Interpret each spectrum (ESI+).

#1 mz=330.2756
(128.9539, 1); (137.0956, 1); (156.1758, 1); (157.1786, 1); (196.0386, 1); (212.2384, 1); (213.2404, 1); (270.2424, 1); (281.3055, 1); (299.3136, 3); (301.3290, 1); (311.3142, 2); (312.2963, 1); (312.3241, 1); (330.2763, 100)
Ion formula C20H37NNaO+; adduct and structure open. This ion alone may not settle the call. RT 27.8 min.

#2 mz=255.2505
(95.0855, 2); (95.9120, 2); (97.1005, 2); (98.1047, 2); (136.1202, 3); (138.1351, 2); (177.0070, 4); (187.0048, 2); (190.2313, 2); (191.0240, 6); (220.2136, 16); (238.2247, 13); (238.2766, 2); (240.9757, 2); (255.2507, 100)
Mass differences fit NH3 to 238.2247, H2O + NH3 to 220.2136. Best ion formula, uncertain: C16H32NO+. The selected precursor is its M+1 isotope peak. RT 27.0 min.

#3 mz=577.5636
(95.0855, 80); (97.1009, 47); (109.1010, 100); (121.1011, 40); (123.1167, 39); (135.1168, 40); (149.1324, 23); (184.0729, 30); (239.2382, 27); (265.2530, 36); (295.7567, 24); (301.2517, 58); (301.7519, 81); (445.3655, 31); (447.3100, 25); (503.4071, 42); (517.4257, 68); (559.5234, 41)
Low-mass fragments fit 149.1324 C11H17+, 135.1168 C10H15+, 123.1167 C9H15+, 121.1011 C9H13+, 109.1010 C8H13+, 97.1009 C7H13+, 95.0855 C7H11+. RT 25.7 min.

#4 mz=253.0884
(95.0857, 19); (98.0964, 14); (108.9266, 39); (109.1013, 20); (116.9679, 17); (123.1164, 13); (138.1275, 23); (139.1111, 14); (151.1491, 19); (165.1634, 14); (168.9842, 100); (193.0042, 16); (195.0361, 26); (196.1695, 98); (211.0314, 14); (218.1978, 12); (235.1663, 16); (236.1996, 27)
Low-mass fragments fit 123.1164 C9H15+, 109.1013 C8H13+, 95.0857 C7H11+. RT 27.7 min.

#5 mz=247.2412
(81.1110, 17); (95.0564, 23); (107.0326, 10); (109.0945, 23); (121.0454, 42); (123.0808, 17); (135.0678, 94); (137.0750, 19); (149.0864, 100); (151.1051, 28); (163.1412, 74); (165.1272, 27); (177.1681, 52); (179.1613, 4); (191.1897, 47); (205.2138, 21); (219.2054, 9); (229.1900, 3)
Ion formula C18H31+; adduct and structure open. This scan alone may not settle the call. Some main peaks are unassigned, so the spectrum may be mixed. RT 26.2 min.

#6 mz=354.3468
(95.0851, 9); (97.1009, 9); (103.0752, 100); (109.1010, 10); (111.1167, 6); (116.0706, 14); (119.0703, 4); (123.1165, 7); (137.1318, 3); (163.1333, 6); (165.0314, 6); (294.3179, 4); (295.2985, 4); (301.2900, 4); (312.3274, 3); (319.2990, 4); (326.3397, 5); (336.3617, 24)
Low-mass fragments fit 123.1165 C9H15+, 116.0706 C5H10NO2+, 111.1167 C8H15+, 109.1010 C8H13+, 103.0752 C5H11O2+, 97.1009 C7H13+, 95.0851 C7H11+. RT 27.1 min.

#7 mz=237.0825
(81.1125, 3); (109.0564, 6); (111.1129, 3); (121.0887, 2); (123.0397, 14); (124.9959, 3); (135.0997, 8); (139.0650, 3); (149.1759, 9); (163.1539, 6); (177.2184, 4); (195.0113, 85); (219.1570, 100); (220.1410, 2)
Reads as calcium adduct ion (CaC8H21O3S+). This scan alone may not settle the call. Estimated probability 0.91. RT 26.7 min.

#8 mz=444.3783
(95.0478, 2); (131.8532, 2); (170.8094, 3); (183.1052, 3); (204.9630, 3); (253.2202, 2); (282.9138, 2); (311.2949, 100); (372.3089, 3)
Candidate ion formulas, none certain: C24H50N3O4+ (score 0.26, explains 51%). RT 26.2 min.

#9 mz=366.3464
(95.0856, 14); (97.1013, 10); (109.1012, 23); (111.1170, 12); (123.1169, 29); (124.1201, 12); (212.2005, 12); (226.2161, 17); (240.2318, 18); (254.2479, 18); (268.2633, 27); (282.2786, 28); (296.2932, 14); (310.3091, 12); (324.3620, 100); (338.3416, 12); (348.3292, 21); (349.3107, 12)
Low-mass fragments fit 123.1169 C9H15+, 111.1170 C8H15+, 109.1012 C8H13+, 97.1013 C7H13+, 95.0856 C7H11+. RT 26.1 min.

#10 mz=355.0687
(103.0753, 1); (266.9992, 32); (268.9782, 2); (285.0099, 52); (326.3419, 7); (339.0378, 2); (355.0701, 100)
Reads as siloxane background ion. Estimated probability 0.95. RT 25.3 min.

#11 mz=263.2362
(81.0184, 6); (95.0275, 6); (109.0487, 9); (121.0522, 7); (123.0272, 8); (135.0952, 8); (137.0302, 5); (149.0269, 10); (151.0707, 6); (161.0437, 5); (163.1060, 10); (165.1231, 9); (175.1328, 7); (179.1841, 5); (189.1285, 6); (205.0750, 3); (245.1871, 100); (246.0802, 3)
Ion formula C18H31O+; adduct and structure open. This scan alone may not settle the call. Some main peaks are unassigned, so the spectrum may be mixed. RT 27.4 min.

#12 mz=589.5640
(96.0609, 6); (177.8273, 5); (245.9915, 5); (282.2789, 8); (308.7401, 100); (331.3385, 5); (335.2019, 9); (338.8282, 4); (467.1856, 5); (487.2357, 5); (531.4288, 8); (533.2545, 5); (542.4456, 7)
Best ion formula, uncertain: C38H73N2O2+. This scan alone may not settle the call. Some main peaks are unassigned, so the spectrum may be mixed. RT 25.6 min.

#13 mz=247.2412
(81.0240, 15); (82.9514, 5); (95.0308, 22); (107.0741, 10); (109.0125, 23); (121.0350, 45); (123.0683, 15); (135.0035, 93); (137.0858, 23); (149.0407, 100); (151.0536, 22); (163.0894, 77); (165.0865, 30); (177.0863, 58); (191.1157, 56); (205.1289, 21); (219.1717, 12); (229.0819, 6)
Ion formula C18H31+; adduct and structure open. This scan alone may not settle the call. Some main peaks are unassigned, so the spectrum may be mixed. RT 27.3 min.

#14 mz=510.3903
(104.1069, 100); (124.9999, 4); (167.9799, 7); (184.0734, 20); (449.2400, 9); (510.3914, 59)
A weak lead: LPC O-18:0, C26H56NO6P, [M+H]+. Estimated probability 0.68. RT 26.0 min.

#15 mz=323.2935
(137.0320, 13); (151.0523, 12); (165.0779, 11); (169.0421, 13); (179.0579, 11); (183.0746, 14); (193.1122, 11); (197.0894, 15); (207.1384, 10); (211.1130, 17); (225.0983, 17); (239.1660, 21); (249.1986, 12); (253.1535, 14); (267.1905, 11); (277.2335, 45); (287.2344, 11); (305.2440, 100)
Best ion formula, uncertain: C21H39O2+. This scan alone may not settle the call. Some main peaks are unassigned, so the spectrum may be mixed. RT 27.6 min.

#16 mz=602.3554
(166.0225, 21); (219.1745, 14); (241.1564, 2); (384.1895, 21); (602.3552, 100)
[M+Na]+ of C34H49N3O5, probably Cn1c(=O)n(Cc2cc(C(C)(C)C)c(O)c(C(C)(C)C)c2)c(=O)n(Cc2cc(C(C)(C)C)c(O)c(C(C)(C)C)c2)c1=O. Class: Benzene and substituted derivatives. Estimated probability 0.77. RT 25.5 min.
Candidates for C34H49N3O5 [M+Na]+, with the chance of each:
  Cn1c(=O)n(Cc2cc(C(C)(C)C)c(O)c(C(C)(C)C)c2)c(=O)n(Cc2cc(C(C)(C)C)c(O)c(C(C)(C)C)c2)c1=O, p=77%
  none of these, p=23%

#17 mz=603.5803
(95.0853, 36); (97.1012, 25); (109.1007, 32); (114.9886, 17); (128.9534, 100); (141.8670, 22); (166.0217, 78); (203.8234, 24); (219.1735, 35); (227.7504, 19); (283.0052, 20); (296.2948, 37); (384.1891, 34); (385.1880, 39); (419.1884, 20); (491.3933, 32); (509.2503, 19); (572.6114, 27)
Low-mass fragments fit 109.1007 C8H13+, 97.1012 C7H13+, 95.0853 C7H11+. RT 26.9 min.

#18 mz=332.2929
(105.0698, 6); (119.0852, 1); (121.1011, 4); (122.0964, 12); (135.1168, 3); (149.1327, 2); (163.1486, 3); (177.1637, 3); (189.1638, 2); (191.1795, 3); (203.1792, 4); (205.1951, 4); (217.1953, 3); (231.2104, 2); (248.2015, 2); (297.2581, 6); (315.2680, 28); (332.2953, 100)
Mass differences fit NH3 to 315.2680, H2O + NH3 to 297.2581. Peaks explained: 315.2680 C22H35O+, 122.0964 C8H12N+. A weak lead: FA 22:4 amide, C22H37NO, [M+H]+. Estimated probability 0.67. RT 25.6 min.

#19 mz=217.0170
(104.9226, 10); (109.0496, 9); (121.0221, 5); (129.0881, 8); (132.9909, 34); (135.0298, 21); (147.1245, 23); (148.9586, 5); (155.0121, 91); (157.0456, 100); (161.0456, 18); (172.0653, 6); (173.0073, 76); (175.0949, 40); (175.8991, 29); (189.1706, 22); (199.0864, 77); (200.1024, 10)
Unknown. RT 26.1 min.

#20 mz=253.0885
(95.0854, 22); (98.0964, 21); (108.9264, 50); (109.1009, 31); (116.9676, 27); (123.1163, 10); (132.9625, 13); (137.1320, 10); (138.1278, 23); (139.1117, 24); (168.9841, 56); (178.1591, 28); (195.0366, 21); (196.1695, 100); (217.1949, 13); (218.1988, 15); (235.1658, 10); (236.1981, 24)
Low-mass fragments fit 139.1117 C9H15O+, 123.1163 C9H15+, 109.1009 C8H13+, 95.0854 C7H11+. RT 26.5 min.

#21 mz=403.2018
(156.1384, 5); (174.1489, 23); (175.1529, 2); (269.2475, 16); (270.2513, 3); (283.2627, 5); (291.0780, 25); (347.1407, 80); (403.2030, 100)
Mass differences fit C4H8 to 347.1407. Best ion formula, uncertain: C23H32O4P+. Estimated probability 0.60. RT 27.0 min.
Candidates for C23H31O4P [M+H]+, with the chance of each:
  Cc1cc2c(c(C(C)(C)C)c1)OP(=O)(O)Oc1c(cc(C)cc1C(C)(C)C)C2, p=15%
  none of these, p=85%

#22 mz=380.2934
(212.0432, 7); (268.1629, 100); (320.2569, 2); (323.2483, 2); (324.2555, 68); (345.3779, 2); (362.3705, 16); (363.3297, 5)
Ion formula C26H38NO+; adduct and structure open. This scan alone may not settle the call. Some main peaks are unassigned, so the spectrum may be mixed. RT 26.9 min.

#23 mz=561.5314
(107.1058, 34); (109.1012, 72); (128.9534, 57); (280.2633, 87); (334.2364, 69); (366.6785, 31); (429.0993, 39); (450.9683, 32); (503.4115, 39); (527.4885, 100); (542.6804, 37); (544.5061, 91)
Mass differences fit NH3 to 544.5061. Best ion formula, uncertain: C34H70N2NaO2+. This ion alone may not settle the call. RT 26.5 min.

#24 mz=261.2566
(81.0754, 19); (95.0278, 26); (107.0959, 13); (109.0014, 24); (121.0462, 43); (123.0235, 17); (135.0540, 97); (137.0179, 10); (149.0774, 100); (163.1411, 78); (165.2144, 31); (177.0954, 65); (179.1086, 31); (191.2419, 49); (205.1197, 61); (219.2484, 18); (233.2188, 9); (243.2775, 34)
Ion formula C19H33+; adduct and structure open. This scan alone may not settle the call. Some main peaks are unassigned, so the spectrum may be mixed. RT 27.0 min.

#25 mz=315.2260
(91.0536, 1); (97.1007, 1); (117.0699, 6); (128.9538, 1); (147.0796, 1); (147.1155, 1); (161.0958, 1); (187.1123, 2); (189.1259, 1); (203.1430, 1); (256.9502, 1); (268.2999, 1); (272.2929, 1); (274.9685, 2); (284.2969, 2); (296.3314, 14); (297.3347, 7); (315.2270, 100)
Low-mass fragments fit 97.1007 C7H13+, 91.0536 C7H7+. RT 27.9 min.

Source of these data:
Organism or sample type: Homo sapiens
Acquired on: LTQ Orbitrap Velos
Treatment: MERS-CoV delta35 mutant infection
Time: 18 hours
Method: lipidomics, positive mode
Material: Calu-3 2B4 cells
Dataset: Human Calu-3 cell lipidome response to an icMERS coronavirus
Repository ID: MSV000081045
